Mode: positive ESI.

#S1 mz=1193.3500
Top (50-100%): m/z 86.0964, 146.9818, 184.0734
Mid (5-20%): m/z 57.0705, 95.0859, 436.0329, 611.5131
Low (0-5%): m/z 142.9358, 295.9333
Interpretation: Fragments with one fitting formula: 95.0859 C7H11+, 86.0964 C5H12N+, 57.0705 C4H9+. Eluted at 6.4 min.

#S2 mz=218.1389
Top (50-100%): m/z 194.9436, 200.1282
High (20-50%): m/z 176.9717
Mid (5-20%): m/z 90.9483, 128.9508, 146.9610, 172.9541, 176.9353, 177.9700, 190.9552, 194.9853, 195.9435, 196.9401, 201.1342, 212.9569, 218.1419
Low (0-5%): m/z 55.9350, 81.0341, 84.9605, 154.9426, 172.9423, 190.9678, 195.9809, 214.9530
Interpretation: Ion formula probably C10H20NO4+. This spectrum alone may not be enough to confirm it. Some main peaks are unassigned, so the spectrum may be mixed. Eluted at 8.2 min.

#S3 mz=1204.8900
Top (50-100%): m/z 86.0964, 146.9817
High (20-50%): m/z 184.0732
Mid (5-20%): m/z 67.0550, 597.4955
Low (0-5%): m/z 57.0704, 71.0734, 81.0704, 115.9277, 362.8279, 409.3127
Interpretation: Fragments with one fitting formula: 86.0964 C5H12N+, 67.0550 C5H7+. Eluted at 7.3 min.

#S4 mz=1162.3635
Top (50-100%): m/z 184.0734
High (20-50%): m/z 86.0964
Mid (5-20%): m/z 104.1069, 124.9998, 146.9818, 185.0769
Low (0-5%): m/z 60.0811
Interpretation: Fragments with one fitting formula: 104.1069 C5H14NO+, 86.0964 C5H12N+. Eluted at 7.7 min.

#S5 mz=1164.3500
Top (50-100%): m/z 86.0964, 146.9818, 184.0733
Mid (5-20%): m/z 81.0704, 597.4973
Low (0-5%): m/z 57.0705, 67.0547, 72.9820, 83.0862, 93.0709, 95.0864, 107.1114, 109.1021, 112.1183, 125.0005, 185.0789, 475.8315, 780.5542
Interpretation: Fragments with one fitting formula: 86.0964 C5H12N+, 81.0704 C6H9+. Eluted at 6.8 min.

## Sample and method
Species: Homo sapiens
Instrument: Q Exactive
Study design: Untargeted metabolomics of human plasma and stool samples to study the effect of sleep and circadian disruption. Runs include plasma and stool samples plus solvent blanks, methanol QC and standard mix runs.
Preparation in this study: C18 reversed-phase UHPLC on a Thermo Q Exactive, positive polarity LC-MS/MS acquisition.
Material: blood plasma
Method: C18 RP-UHPLC, positive mode, Q Exactive
Data set: ONR HumanStudy
